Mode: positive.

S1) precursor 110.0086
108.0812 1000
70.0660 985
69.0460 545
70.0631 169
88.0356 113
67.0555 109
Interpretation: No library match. Formula: undetermined. Retention 9.8 min.

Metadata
Species named by the depositors: Law enforcement seizures, Powder
Study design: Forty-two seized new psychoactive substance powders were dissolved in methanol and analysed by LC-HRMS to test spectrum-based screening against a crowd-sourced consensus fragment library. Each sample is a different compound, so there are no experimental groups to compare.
Extract: methanol
Material: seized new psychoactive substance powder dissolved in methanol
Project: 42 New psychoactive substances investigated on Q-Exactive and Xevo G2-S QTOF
